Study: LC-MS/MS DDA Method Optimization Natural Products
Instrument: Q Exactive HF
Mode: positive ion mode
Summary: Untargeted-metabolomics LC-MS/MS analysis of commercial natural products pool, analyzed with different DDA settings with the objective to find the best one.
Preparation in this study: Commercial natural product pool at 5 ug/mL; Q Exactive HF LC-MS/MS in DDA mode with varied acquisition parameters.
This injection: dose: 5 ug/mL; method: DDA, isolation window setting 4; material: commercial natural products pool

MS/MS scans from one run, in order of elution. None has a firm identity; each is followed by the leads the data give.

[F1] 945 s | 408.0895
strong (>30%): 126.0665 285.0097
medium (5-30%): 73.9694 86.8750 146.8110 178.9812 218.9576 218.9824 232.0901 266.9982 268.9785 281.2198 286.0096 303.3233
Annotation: Reads as siloxane background ion. Confidence 0.95.

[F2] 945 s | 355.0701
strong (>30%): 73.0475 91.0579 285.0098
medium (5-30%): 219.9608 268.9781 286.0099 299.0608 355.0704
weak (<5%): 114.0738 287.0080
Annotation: Reads as siloxane background ion. Confidence 0.95.

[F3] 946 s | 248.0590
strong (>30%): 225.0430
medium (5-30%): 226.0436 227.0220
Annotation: Reads as siloxane background ion. Confidence 0.95.

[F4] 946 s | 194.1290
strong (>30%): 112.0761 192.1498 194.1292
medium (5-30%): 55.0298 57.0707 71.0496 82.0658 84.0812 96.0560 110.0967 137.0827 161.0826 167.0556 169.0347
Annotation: The ion is C10H16N3O+. This scan alone may not settle the call. Confidence 0.97.
Fragment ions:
  55.0298: C2H3N2+
  57.0707: C4H9+
  71.0496: C4H7O+
  82.0658: C5H8N+
  84.0812: C5H10N+
  96.0560: C4H6N3+ (loss of C6H10O)
  110.0967: C7H12N+ (loss of C3H4N2O)
  112.0761: C6H10NO+ (loss of C4H6N2)
  137.0827: C8H11NO+•
  194.1292: C10H16N3O+ (precursor)

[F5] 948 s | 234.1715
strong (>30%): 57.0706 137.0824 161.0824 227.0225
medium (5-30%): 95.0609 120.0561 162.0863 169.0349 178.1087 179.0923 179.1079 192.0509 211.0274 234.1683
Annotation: Ion C12H20N5+, likely [M+H]+ of C12H19N5; structure open. Confidence 0.73.
Fragment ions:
  57.0706: C4H9+
  95.0609: C5H7N2+
  120.0561: C6H6N3+
  137.0824: C6H9N4+ (loss of C6H11N)
  161.0824: C8H9N4+ (loss of C4H11N)
  178.1087: C8H12N5+ (loss of C4H8)

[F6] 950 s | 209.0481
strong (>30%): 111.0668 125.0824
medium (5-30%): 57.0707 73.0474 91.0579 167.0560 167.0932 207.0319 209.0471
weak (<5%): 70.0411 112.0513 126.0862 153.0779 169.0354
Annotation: Reads as metal adduct ion. This scan alone may not settle the call. Confidence 0.95.

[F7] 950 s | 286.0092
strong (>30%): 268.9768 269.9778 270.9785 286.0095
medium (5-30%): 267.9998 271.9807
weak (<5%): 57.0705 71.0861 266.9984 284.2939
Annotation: Reads as inorganic or metal-containing ion. Confidence 0.80.

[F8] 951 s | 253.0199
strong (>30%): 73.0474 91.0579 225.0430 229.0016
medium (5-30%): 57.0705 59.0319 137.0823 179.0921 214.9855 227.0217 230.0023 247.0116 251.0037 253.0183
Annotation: Reads as iron adduct ion (FeC7H17O4S+). Confidence 0.92.

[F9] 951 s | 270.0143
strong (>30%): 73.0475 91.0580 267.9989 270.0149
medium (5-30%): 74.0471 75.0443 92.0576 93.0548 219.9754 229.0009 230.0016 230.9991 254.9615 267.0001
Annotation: Reads as siloxane background ion. This scan alone may not settle the call. Confidence 0.93.

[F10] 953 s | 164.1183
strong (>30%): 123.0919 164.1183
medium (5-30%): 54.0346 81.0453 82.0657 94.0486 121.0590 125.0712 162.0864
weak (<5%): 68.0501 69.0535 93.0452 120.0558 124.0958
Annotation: Tentative composition C9H14N3+. Confidence 0.89.
Fragment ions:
  54.0346: C3H4N+
  68.0501: C4H6N+ (loss of C5H8N2)
  81.0453: C4H5N2+ (loss of C5H9N)
  82.0657: C5H8N+ (loss of C4H6N2)
  93.0452: C5H5N2+ (loss of C4H9N)
  120.0558: C6H6N3+ (loss of C3H8)
  123.0919: C7H11N2+ (loss of C2H3N)
  164.1183: C9H14N3+ (precursor)

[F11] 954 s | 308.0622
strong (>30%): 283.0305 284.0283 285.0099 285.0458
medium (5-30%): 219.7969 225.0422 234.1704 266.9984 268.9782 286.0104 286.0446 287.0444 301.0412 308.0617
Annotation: Reads as metal adduct ion. Confidence 0.62.

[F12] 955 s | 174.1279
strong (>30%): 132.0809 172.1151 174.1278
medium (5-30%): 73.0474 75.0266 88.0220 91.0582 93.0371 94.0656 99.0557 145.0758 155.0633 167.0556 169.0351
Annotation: Ion C12H16N+, likely [M+H]+ of C12H15N; structure open.

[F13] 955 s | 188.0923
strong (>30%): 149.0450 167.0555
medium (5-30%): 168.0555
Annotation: Reads as siloxane background ion. Confidence 0.95.

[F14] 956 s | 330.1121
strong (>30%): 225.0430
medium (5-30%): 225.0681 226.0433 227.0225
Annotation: Reads as siloxane background ion. Confidence 0.95.

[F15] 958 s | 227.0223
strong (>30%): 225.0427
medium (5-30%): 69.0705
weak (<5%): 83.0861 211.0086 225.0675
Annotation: Reads as siloxane background ion. Confidence 0.95.
